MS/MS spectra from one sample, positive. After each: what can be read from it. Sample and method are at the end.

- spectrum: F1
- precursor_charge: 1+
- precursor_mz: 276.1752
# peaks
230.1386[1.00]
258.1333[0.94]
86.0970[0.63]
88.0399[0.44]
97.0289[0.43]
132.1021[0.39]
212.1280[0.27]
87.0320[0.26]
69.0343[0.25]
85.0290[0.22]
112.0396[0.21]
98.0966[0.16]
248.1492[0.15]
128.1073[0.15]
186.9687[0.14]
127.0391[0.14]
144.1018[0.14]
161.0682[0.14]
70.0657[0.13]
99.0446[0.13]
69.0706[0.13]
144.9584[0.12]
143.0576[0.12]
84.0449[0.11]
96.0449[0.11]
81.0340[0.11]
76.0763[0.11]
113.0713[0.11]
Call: Likely inorganic or metal-containing ion. This scan alone may not settle the call. RT 0.4 min.

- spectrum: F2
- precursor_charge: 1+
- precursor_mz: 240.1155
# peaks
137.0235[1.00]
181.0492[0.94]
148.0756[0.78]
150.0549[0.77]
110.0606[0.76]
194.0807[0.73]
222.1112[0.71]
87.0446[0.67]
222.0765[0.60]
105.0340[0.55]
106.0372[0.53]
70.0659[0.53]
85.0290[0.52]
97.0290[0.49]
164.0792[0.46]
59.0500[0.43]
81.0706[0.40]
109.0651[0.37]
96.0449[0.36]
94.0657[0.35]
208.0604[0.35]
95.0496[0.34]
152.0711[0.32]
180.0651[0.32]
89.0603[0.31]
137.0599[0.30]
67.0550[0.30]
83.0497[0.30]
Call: Likely metal adduct ion. This scan alone may not settle the call. RT 0.5 min.

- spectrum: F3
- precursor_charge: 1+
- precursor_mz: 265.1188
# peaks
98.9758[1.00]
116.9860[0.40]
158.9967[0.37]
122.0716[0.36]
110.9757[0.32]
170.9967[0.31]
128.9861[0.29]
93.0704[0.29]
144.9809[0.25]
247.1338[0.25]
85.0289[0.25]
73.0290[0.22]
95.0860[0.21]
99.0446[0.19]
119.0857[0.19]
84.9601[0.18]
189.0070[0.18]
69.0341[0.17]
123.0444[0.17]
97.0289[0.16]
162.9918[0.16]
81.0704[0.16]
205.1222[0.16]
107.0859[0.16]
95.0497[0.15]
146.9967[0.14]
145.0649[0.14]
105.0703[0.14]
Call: The ion is C13H17N2O4+. This scan alone may not settle the call. RT 0.5 min.
Peaks:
- 69.0341: C4H5O+ loss of C9H12N2O3
- 73.0290: C3H5O2+ loss of C10H12N2O2
- 81.0704: C6H9+ loss of C7H8N2O4
- 85.0289: C4H5O2+ loss of C9H12N2O2
- 93.0704: C7H9+ loss of C6H8N2O4
- 95.0497: C6H7O+ loss of C7H10N2O3
- 95.0860: C7H11+ loss of C6H6N2O4
- 97.0289: C5H5O2+ loss of C8H12N2O2
- 99.0446: C5H7O2+ loss of C8H10N2O2
- 105.0703: C8H9+ loss of C5H8N2O4
- 107.0859: C8H11+ loss of C5H6N2O4
- 119.0857: C9H11+ loss of C4H6N2O4
- 122.0716: C8H10O+•
- 123.0444: C7H7O2+ loss of C6H10N2O2
- 145.0649: C10H9O+ loss of C3H8N2O3

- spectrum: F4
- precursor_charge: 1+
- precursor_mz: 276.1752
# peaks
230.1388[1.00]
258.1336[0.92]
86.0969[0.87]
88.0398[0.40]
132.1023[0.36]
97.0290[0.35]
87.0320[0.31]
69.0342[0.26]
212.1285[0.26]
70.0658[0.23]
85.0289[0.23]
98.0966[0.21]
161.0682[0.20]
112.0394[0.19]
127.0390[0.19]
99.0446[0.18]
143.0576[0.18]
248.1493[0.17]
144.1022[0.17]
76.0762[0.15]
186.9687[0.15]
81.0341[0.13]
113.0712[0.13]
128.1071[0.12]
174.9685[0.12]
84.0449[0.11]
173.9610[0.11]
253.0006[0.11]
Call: Likely inorganic or metal-containing ion. This scan alone may not settle the call. RT 0.5 min.

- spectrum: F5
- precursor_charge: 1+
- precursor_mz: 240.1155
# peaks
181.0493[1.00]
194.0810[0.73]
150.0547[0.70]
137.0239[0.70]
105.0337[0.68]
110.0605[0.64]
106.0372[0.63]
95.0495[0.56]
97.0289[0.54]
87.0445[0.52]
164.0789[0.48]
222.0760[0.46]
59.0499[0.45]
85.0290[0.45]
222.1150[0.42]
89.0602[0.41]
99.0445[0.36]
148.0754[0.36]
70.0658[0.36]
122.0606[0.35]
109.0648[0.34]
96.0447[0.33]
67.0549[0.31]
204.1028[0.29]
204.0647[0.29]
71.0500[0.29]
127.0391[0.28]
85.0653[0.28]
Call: Likely metal adduct ion. This scan alone may not settle the call. RT 0.5 min.

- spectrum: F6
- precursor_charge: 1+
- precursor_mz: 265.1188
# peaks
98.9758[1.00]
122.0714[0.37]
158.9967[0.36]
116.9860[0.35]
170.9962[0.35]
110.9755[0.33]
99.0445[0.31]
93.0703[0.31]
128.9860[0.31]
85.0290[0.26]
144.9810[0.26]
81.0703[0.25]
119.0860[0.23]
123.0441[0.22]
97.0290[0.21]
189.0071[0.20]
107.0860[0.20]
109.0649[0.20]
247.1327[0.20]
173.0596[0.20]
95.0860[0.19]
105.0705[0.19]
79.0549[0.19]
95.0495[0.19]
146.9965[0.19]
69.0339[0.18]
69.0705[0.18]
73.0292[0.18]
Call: The ion is C13H17N2O4+. This scan alone may not settle the call. RT 0.5 min.
Peaks:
- 69.0339: C4H5O+ loss of C9H12N2O3
- 69.0705: C5H9+ loss of C8H8N2O4
- 73.0292: C3H5O2+ loss of C10H12N2O2
- 79.0549: C6H7+ loss of C7H10N2O4
- 81.0703: C6H9+ loss of C7H8N2O4
- 85.0290: C4H5O2+ loss of C9H12N2O2
- 93.0703: C7H9+ loss of C6H8N2O4
- 95.0495: C6H7O+ loss of C7H10N2O3
- 95.0860: C7H11+ loss of C6H6N2O4
- 97.0290: C5H5O2+ loss of C8H12N2O2
- 99.0445: C5H7O2+ loss of C8H10N2O2
- 105.0705: C8H9+ loss of C5H8N2O4
- 107.0860: C8H11+ loss of C5H6N2O4
- 109.0649: C7H9O+ loss of C6H8N2O3
- 119.0860: C9H11+ loss of C4H6N2O4
- 123.0441: C7H7O2+ loss of C6H10N2O2
- 173.0596: C11H9O2+ loss of C2H8N2O2

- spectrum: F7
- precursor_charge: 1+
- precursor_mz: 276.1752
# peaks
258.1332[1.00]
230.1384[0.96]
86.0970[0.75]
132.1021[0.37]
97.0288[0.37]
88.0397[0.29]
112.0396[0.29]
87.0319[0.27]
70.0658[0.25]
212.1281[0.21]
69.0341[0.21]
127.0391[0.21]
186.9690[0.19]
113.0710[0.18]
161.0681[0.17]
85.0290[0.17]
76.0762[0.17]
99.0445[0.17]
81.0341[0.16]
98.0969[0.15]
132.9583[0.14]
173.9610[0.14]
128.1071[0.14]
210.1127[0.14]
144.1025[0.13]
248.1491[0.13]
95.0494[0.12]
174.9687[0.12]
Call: Likely inorganic or metal-containing ion. This scan alone may not settle the call. RT 0.5 min.

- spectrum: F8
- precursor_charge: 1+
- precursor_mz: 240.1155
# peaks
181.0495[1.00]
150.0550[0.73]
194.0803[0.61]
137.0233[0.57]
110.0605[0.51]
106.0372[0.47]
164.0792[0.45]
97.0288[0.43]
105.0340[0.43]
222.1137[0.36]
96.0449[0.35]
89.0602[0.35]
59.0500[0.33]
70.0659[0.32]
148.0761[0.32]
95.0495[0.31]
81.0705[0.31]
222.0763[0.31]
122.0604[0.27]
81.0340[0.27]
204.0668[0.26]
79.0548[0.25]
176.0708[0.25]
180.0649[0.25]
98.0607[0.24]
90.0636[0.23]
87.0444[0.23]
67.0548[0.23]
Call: Likely metal adduct ion. This scan alone may not settle the call. RT 0.5 min.

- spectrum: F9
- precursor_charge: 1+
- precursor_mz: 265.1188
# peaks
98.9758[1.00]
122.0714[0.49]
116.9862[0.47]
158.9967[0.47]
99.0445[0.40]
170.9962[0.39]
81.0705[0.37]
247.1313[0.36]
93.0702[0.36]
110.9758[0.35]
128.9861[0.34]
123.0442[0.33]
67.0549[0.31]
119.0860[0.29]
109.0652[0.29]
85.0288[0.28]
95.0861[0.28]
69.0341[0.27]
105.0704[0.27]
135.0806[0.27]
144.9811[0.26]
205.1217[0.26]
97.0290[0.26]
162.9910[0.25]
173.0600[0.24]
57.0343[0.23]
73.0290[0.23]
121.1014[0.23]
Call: The ion is C13H17N2O4+. This scan alone may not settle the call. RT 0.5 min.
Peaks:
- 57.0343: C3H5O+
- 67.0549: C5H7+ loss of C8H10N2O4
- 69.0341: C4H5O+ loss of C9H12N2O3
- 73.0290: C3H5O2+ loss of C10H12N2O2
- 81.0705: C6H9+ loss of C7H8N2O4
- 85.0288: C4H5O2+ loss of C9H12N2O2
- 93.0702: C7H9+ loss of C6H8N2O4
- 95.0861: C7H11+ loss of C6H6N2O4
- 97.0290: C5H5O2+ loss of C8H12N2O2
- 99.0445: C5H7O2+ loss of C8H10N2O2
- 105.0704: C8H9+ loss of C5H8N2O4
- 109.0652: C7H9O+ loss of C6H8N2O3
- 119.0860: C9H11+ loss of C4H6N2O4
- 121.1014: C9H13+ loss of C4H4N2O4
- 123.0442: C7H7O2+ loss of C6H10N2O2
- 135.0806: C9H11O+ loss of C4H6N2O3
- 173.0600: C11H9O2+ loss of C2H8N2O2

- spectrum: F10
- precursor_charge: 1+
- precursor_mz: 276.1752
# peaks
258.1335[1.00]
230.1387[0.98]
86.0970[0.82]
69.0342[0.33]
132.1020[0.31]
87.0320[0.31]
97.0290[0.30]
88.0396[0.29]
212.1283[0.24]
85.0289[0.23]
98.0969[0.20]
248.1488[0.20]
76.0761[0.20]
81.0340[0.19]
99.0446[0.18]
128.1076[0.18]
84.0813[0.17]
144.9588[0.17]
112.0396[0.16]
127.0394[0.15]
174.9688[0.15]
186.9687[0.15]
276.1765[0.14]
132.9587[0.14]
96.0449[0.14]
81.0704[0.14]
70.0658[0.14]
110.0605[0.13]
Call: Likely inorganic or metal-containing ion. This scan alone may not settle the call. RT 0.5 min.

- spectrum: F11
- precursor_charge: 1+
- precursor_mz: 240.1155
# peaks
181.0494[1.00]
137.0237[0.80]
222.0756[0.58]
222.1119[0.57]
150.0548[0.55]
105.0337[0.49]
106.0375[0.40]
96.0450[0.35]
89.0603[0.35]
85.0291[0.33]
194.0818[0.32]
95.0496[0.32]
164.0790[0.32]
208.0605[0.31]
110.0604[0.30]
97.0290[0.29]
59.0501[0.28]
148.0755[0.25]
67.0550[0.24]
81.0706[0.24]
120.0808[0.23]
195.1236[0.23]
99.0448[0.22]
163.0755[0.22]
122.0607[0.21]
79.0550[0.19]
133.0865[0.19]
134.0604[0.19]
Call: Likely metal adduct ion. This scan alone may not settle the call. RT 0.5 min.

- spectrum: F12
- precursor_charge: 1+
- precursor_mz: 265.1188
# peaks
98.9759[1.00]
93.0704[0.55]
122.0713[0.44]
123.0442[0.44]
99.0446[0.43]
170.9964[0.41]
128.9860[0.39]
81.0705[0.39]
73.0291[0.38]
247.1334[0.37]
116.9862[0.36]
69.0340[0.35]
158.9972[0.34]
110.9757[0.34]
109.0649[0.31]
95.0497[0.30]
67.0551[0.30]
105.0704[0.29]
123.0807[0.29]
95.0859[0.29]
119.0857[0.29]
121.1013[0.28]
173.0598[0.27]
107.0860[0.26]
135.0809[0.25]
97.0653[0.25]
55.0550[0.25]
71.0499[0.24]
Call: The ion is C13H17N2O4+. This scan alone may not settle the call. RT 0.5 min.
Peaks:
- 55.0550: C4H7+
- 67.0551: C5H7+ loss of C8H10N2O4
- 69.0340: C4H5O+ loss of C9H12N2O3
- 71.0499: C4H7O+ loss of C9H10N2O3
- 73.0291: C3H5O2+ loss of C10H12N2O2
- 81.0705: C6H9+ loss of C7H8N2O4
- 93.0704: C7H9+ loss of C6H8N2O4
- 95.0497: C6H7O+ loss of C7H10N2O3
- 95.0859: C7H11+ loss of C6H6N2O4
- 97.0653: C6H9O+ loss of C7H8N2O3
- 99.0446: C5H7O2+ loss of C8H10N2O2
- 105.0704: C8H9+ loss of C5H8N2O4
- 107.0860: C8H11+ loss of C5H6N2O4
- 109.0649: C7H9O+ loss of C6H8N2O3
- 119.0857: C9H11+ loss of C4H6N2O4
- 121.1013: C9H13+ loss of C4H4N2O4
- 123.0442: C7H7O2+ loss of C6H10N2O2
- 123.0807: C8H11O+ loss of C5H6N2O3
- 135.0809: C9H11O+ loss of C4H6N2O3
- 173.0598: C11H9O2+ loss of C2H8N2O2

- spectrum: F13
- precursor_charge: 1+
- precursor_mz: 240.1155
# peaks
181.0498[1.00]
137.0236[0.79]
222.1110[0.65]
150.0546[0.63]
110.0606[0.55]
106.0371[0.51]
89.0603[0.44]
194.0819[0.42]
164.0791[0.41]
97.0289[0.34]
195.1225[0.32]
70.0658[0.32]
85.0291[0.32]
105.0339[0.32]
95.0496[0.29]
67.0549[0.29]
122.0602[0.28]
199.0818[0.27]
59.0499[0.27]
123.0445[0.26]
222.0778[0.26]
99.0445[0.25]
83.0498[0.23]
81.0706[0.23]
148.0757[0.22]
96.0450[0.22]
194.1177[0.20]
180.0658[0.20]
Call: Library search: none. No formula scored well. By mass alone: 110.0606 C6H8NO+, 96.0450 C5H6NO+, 83.0498 C5H7O+, 81.0706 C6H9+, 70.0658 C4H8N+, 67.0549 C5H7+, 59.0499 C3H7O+. Commonly read as 70.0658 (proline immonium), though other structures fit. RT 0.5 min.

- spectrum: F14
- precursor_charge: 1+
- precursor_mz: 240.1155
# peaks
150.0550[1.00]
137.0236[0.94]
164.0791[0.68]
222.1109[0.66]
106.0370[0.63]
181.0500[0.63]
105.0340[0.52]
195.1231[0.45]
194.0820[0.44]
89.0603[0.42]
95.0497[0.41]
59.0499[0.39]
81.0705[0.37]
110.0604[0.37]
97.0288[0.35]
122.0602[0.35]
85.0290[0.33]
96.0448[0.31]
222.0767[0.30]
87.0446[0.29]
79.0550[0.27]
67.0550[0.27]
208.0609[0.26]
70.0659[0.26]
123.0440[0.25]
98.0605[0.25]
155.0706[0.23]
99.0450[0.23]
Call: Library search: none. No formula scored well. By mass alone: 81.0705 C6H9+, 79.0550 C6H7+, 70.0659 C4H8N+, 67.0550 C5H7+, 59.0499 C3H7O+. Commonly read as 70.0659 (proline immonium), though other structures fit. RT 0.5 min.

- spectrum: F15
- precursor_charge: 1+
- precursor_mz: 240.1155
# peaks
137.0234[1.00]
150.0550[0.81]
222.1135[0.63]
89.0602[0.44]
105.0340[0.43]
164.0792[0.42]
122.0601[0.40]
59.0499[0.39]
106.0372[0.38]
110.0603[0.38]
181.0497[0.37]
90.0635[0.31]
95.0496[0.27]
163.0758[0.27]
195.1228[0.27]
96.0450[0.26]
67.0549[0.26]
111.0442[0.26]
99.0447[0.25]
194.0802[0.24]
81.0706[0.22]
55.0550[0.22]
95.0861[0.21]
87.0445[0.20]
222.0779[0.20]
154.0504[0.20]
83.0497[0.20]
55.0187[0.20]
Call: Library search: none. No formula scored well. By mass alone: 96.0450 C5H6NO+, 95.0861 C7H11+, 83.0497 C5H7O+, 81.0706 C6H9+, 67.0549 C5H7+, 59.0499 C3H7O+, 55.0550 C4H7+, 55.0187 C3H3O+. RT 0.5 min.

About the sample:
Source given for the study: chemicals
MS platform: Q Exactive Plus
Dose: 0.001 uM
Material: hydroxybupropion
Time: 40320 min
Setting: Metal surface
Title: Swabbing Project Massive Documents data
